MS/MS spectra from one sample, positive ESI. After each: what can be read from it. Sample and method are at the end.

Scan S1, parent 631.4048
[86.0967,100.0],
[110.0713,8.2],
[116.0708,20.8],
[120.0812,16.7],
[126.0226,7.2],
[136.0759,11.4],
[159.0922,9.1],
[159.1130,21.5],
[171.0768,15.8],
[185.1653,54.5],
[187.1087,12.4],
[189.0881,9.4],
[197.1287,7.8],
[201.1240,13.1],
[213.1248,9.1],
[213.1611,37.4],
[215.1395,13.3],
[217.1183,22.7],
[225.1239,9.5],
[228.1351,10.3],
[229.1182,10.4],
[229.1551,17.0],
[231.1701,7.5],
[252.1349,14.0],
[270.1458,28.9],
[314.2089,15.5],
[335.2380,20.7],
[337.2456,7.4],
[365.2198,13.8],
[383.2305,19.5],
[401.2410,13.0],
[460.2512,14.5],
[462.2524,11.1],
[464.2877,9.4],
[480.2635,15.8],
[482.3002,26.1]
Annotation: Small ions: 171.0768 C7H11N2O3+, 159.1130 C7H15N2O2+, 159.0922 C10H11N2+, 136.0759 C8H10NO+, 120.0812 C8H10N+, 116.0708 C5H10NO2+, 110.0713 C5H8N3+, 86.0967 C5H12N+. Often a marker: 120.0812 (phenylalanine immonium), 86.0967 (leucine or isoleucine immonium); isomers are possible. Formula: undetermined. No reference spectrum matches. Retention time: 2.3 min.

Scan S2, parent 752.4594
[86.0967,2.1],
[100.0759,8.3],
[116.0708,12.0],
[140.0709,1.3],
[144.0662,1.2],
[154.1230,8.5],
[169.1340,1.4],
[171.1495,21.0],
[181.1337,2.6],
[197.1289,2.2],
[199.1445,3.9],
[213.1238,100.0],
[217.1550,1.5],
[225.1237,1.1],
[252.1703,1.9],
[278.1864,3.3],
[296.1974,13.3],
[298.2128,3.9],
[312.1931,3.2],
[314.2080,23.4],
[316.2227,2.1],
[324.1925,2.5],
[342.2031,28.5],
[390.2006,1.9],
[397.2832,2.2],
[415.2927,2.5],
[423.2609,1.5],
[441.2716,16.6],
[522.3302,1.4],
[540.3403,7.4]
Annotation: Tentative composition C36H62N7O10+. Another ion of the same compound would help confirm this. Retention time: 2.3 min.
Peaks:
- 100.0759: C5H10NO+
- 116.0708: C5H10NO2+
- 154.1230: C9H16NO+
- 171.1495: C9H19N2O+
- 213.1238: C10H17N2O3+
- 296.1974: C15H26N3O3+
- 540.3403: C26H46N5O7+

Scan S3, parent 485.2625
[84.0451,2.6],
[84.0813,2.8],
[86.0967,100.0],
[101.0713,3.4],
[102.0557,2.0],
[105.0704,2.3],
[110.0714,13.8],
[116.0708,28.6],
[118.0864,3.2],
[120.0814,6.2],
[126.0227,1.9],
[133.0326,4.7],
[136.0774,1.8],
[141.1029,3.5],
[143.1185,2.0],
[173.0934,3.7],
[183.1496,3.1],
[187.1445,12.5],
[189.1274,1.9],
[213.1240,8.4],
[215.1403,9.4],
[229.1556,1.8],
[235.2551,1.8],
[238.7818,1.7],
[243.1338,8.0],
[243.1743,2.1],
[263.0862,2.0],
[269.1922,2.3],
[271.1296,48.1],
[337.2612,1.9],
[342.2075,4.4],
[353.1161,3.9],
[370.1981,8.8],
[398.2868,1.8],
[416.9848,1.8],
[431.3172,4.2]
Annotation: Small ions: 120.0814 C8H10N+, 116.0708 C5H10NO2+, 110.0714 C5H8N3+, 86.0967 C5H12N+. Often a marker: 86.0967 (leucine or isoleucine immonium); isomers are possible. Formula: undetermined. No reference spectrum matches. Retention time: 2.4 min.

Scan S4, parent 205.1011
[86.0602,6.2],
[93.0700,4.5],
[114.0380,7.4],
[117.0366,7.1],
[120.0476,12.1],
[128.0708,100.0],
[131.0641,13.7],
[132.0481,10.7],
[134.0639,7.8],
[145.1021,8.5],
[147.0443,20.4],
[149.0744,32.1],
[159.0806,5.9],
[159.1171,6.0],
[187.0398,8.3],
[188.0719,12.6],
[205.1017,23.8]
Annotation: Likely formula C8H16N2O2S ([M+H]+, ion C8H17N2O2S+). This scan alone may not settle the call. Retention time: 2.4 min.
Peaks:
- 86.0602: C4H8NO+
- 93.0700: C7H9+
- 114.0380: C5H8NS+
- 117.0366: C5H9OS+
- 120.0476: C4H10NOS+
- 128.0708: C6H10NO2+
- 131.0641: C5H11N2S+
- 132.0481: C5H10NOS+
- 134.0639: C5H12NOS+
- 149.0744: C5H13N2OS+
- 205.1017: C8H17N2O2S+ precursor

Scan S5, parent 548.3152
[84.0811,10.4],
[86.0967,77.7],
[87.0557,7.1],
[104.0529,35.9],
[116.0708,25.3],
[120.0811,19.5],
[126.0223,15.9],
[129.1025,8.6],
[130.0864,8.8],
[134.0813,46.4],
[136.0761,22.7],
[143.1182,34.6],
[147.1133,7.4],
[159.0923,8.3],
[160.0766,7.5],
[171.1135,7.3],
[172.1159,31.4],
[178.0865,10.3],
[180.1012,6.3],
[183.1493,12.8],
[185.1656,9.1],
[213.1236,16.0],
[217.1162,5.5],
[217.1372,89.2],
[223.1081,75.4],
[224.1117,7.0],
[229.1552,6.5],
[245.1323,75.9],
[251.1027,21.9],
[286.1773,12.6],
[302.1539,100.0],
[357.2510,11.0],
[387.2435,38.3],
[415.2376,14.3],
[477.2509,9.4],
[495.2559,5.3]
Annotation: Small ions: 159.0923 C10H11N2+, 147.1133 C6H15N2O2+, 143.1182 C7H15N2O+, 136.0761 C8H10NO+, 134.0813 C5H12NO3+, 130.0864 C6H12NO2+, 129.1025 C6H13N2O+, 120.0811 C8H10N+, 116.0708 C5H10NO2+, 87.0557 C3H7N2O+, 86.0967 C5H12N+, 84.0811 C5H10N+. Often a marker: 136.0761 (tyrosine immonium), 120.0811 (phenylalanine immonium), 86.0967 (leucine or isoleucine immonium); isomers are possible. Tentative formulas, best first: C29H46N3O5S+ (score 0.29, explains 100%). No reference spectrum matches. Retention time: 2.4 min.

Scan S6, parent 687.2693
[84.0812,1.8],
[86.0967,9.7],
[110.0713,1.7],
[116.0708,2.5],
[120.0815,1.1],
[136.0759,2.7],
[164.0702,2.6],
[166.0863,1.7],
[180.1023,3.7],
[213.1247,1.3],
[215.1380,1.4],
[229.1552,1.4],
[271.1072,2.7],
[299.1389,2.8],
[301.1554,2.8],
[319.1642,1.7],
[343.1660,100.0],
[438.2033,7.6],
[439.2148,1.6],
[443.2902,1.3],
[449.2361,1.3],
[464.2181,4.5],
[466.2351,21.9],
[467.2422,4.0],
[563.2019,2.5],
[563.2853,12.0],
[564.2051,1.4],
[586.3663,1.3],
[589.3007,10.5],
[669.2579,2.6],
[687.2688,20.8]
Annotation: Small ions: 86.0967 C5H12N+. Tentative formulas, best first: C33H43N4O10S+ (score 0.10, explains 100%). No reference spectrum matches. Retention time: 2.4 min.

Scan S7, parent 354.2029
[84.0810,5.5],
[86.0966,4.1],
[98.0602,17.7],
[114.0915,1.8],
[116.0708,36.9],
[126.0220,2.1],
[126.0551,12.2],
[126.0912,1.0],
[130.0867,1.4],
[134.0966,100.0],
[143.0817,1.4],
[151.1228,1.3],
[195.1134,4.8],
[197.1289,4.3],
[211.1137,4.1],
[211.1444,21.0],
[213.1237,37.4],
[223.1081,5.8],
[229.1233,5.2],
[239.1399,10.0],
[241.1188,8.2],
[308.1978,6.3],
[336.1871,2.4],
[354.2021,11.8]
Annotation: Likely formula C17H27N3O5 ([M+H]+, ion C17H28N3O5+). This scan alone may not settle the call. Retention time: 2.4 min.
Ranked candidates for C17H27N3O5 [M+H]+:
- CCC(C)C(NC(=O)C1CCCN1C=O)C(=O)N1CCCC1C(=O)O (in silico), p=0.10
- CC(C)CC(NC(=O)C1CCCN1C=O)C(=O)N1CCCC1C(=O)O (in silico), p=0.05
- something else, p=0.85
Peaks:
- 84.0810: C5H10N+
- 86.0966: C5H12N+
- 98.0602: C5H8NO+
- 116.0708: C5H10NO2+
- 126.0551: C6H8NO2+
- 134.0966: C9H12N+
- 195.1134: C10H15N2O2+
- 197.1289: C10H17N2O2+
- 211.1444: C11H19N2O2+
- 213.1237: C10H17N2O3+
- 223.1081: C11H15N2O3+
- 229.1233: C15H17O2+
- 239.1399: C12H19N2O3+
- 241.1188: C11H17N2O4+
- 308.1978: C16H26N3O3+
- 354.2021: C17H28N3O5+ precursor

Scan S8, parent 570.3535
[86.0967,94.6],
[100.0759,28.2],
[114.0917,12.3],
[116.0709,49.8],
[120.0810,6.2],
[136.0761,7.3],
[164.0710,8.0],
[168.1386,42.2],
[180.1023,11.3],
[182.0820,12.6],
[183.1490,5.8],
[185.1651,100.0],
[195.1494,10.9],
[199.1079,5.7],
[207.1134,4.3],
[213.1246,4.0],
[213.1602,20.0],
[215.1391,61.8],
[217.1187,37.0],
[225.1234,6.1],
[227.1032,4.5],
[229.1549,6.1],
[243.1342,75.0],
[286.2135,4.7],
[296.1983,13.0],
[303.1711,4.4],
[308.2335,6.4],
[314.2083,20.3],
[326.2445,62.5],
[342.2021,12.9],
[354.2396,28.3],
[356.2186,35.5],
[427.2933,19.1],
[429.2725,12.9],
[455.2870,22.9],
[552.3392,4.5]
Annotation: Small ions: 168.1386 C10H18NO+, 136.0761 C8H10NO+, 120.0810 C8H10N+, 116.0709 C5H10NO2+, 114.0917 C6H12NO+, 100.0759 C5H10NO+, 86.0967 C5H12N+. Often a marker: 86.0967 (leucine or isoleucine immonium); isomers are possible. Tentative formulas, best first: C32H48N3O6+ (score 0.35, explains 93%). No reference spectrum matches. Retention time: 2.4 min.

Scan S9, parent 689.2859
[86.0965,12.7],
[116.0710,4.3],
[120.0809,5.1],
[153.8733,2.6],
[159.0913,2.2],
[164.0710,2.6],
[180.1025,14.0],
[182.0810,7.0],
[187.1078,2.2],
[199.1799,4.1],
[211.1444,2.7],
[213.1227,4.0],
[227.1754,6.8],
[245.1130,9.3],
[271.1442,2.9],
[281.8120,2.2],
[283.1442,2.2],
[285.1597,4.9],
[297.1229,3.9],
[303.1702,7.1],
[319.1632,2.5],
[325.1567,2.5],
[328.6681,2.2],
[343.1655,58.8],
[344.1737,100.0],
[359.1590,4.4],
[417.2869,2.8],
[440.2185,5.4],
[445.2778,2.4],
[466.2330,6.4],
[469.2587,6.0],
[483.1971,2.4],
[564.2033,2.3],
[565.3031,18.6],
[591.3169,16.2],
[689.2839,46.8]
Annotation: Small ions: 120.0809 C8H10N+, 86.0965 C5H12N+. Formula: undetermined. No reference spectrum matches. Retention time: 2.5 min.

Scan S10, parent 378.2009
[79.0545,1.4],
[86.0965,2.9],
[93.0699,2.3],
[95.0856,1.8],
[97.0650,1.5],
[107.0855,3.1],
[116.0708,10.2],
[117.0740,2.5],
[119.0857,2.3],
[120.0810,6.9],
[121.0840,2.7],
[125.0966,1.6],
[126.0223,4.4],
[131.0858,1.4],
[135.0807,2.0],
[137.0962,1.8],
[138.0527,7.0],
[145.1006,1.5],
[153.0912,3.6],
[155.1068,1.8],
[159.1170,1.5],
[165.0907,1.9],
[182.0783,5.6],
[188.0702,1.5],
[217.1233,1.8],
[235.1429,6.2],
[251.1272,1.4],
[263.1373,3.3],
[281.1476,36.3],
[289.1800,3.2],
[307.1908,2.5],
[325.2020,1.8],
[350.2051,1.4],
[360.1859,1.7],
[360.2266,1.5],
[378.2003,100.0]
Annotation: Likely formula C17H29N3O5 ([M+Na]+, ion C17H29N3NaO5+). This scan alone may not settle the call. Retention time: 2.5 min.
Peaks:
- 86.0965: C5H12N+
- 93.0699: C7H9+
- 95.0856: C7H11+
- 97.0650: C6H9O+
- 107.0855: C8H11+
- 116.0708: C5H10NO2+
- 119.0857: C9H11+
- 120.0810: C8H10N+
- 125.0966: C8H13O+
- 135.0807: C9H11O+
- 137.0962: C9H13O+
- 138.0527: C5H9NNaO2+
- 145.1006: C11H13+
- 153.0912: C9H13O2+
- 155.1068: C9H15O2+
- 159.1170: C12H15+
- 165.0907: C10H13O2+
- 188.0702: C11H10NO2+
- 217.1233: C14H17O2+
- 235.1429: C11H20N2NaO2+
- 263.1373: C12H20N2NaO3+
- 281.1476: C12H22N2NaO4+
- 378.2003: C17H29N3NaO5+ precursor

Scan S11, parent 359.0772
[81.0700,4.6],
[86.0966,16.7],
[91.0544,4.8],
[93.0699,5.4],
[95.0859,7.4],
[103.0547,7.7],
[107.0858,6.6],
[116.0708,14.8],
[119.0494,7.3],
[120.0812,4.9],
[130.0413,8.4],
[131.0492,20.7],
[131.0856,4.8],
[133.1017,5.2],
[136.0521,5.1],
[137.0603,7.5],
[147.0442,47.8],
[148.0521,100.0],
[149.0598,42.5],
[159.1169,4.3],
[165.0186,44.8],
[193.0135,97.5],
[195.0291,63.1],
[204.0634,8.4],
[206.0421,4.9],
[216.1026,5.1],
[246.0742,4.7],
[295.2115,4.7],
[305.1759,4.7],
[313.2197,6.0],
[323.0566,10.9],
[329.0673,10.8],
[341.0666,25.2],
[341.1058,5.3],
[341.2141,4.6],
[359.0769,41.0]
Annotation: Mass differences fit H2O to 341.0666, CH2O to 329.0673, 2 H2O to 323.0566. Small ions: 137.0603 C8H9O2+, 133.1017 C10H13+, 116.0708 C5H10NO2+, 107.0858 C8H11+, 103.0547 C8H7+, 95.0859 C7H11+, 93.0699 C7H9+, 86.0966 C5H12N+. Often a marker: 86.0966 (leucine or isoleucine immonium); isomers are possible. Tentative formulas, best first: C10H21N2O8P2+ (score 0.10, explains 97%). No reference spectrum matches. Retention time: 2.5 min.

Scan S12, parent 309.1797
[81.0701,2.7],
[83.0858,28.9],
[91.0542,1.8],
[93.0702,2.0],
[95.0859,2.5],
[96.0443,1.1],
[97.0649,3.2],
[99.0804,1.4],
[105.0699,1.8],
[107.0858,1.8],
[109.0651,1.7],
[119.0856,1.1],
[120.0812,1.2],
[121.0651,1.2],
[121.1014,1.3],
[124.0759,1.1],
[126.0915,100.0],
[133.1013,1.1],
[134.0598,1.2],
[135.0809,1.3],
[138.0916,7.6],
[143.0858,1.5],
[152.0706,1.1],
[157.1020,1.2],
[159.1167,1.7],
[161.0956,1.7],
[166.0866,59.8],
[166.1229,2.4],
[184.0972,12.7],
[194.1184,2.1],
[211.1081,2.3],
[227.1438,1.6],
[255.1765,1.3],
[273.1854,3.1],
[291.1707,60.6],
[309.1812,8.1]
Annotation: Tentative composition C16H25N2O4+. Another ion of the same compound would help confirm this. Retention time: 2.5 min.
Peaks:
- 83.0858: C6H11+
- 126.0915: C7H12NO+
- 138.0916: C8H12NO+
- 166.0866: C9H12NO2+
- 184.0972: C9H14NO3+
- 291.1707: C16H23N2O3+
- 309.1812: C16H25N2O4+ precursor

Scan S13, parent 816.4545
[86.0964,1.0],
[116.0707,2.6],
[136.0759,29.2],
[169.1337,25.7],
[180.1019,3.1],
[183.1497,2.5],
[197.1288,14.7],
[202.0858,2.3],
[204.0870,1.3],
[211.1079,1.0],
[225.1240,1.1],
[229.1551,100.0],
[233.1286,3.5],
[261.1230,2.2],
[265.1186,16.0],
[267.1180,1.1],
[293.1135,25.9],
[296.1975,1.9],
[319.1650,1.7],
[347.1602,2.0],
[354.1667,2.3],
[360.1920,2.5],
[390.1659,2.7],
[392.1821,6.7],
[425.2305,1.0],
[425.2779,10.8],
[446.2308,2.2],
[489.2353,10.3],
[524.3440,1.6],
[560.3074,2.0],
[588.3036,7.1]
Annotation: Likely formula C40H61N7O11 ([M+H]+, ion C40H62N7O11+). This scan alone may not settle the call. Retention time: 2.5 min.
Peaks:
- 136.0759: C8H10NO+
- 169.1337: C9H17N2O+
- 197.1288: C10H17N2O2+
- 229.1551: C11H21N2O3+
- 265.1186: C13H17N2O4+
- 588.3036: C29H42N5O8+

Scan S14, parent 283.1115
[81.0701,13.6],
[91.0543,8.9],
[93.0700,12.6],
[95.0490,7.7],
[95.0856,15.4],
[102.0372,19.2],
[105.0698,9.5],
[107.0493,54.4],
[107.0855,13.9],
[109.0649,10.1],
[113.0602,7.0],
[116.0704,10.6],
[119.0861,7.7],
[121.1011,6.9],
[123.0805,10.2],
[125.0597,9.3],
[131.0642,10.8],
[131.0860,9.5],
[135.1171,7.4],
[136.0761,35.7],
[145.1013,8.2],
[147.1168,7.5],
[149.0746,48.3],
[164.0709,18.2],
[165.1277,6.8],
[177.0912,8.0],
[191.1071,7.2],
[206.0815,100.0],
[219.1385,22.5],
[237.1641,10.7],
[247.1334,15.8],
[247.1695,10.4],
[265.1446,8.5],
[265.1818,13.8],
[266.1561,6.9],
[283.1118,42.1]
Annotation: Small ions: 165.1277 C11H17O+, 147.1168 C11H15+, 145.1013 C11H13+, 136.0761 C8H10NO+, 135.1171 C10H15+, 131.0860 C10H11+, 123.0805 C8H11O+, 121.1011 C9H13+, 119.0861 C9H11+, 116.0704 C5H10NO2+, 113.0602 C6H9O2+, 109.0649 C7H9O+, 107.0855 C8H11+, 107.0493 C7H7O+, 105.0698 C8H9+, 95.0856 C7H11+, 93.0700 C7H9+, 91.0543 C7H7+, 81.0701 C6H9+. Often a marker: 136.0761 (tyrosine immonium); isomers are possible. Tentative formulas, best first: C13H19N2O3S+ (score 0.32, explains 79%). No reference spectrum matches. Retention time: 2.5 min.

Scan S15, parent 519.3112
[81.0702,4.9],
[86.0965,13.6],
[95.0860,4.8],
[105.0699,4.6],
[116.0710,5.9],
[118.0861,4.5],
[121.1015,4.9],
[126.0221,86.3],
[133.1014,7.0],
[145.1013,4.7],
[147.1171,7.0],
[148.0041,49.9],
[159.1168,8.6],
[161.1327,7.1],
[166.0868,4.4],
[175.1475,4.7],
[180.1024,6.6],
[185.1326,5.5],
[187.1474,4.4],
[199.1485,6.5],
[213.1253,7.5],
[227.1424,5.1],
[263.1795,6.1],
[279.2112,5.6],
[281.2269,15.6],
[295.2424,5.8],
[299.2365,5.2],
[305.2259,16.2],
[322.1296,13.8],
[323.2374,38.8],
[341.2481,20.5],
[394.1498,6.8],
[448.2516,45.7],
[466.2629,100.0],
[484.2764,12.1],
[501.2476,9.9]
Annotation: Likely formula C25H43NO7S ([M+NH4]+, ion C25H47N2O7S+). Retention time: 2.5 min.
Ranked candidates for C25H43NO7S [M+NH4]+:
- CC(CC(=O)NCCS(=O)(=O)O)C1CCC2C3C(O)C(O)C4CC(O)CCC4(C)C3CCC12C (in silico), p=0.16
- CC(CC(=O)NCCS(=O)(=O)O)C1CCC2C3C(O)CC4CC(O)CCC4(C)C3CC(O)C12C, p=0.03
- something else, p=0.81
Peaks:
- 81.0702: C6H9+
- 86.0965: C5H12N+
- 95.0860: C7H11+
- 105.0699: C8H9+
- 116.0710: C5H10NO2+
- 118.0861: C5H12NO2+
- 121.1015: C9H13+
- 126.0221: C2H8NO3S+
- 133.1014: C10H13+
- 145.1013: C11H13+
- 147.1171: C11H15+
- 159.1168: C12H15+
- 161.1327: C12H17+
- 166.0868: C9H12NO2+
- 175.1475: C13H19+
- 180.1024: C10H14NO2+
- 185.1326: C14H17+
- 199.1485: C15H19+
- 227.1424: C16H19O+
- 281.2269: C21H29+
- 295.2424: C22H31+
- 341.2481: C23H33O2+
- 448.2516: C25H38NO4S+
- 466.2629: C25H40NO5S+

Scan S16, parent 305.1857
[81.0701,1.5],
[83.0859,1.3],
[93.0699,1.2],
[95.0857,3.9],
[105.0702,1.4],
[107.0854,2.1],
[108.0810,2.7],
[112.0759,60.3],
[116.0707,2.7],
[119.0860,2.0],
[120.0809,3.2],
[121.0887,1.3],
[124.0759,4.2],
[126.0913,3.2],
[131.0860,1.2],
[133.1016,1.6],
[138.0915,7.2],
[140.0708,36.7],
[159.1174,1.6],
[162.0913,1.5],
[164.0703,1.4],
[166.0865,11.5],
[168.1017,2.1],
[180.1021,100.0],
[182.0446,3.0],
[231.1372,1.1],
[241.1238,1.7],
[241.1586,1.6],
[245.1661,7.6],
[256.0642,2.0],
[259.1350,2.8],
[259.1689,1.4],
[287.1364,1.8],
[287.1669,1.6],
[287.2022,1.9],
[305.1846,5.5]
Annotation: Tentative composition C17H25N2O3+. Retention time: 2.5 min.
Peaks:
- 112.0759: C6H10NO+
- 124.0759: C7H10NO+
- 138.0915: C8H12NO+
- 140.0708: C7H10NO2+
- 166.0865: C9H12NO2+
- 180.1021: C10H14NO2+
- 245.1661: C15H21N2O+
- 305.1846: C17H25N2O3+ precursor

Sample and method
Sample origin: Mus musculus
Acquired on: Q Exactive
Study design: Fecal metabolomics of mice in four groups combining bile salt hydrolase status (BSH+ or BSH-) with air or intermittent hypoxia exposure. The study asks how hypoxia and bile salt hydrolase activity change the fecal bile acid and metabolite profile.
Material: feces
Dataset: IHCair BSH mouse fecal QE
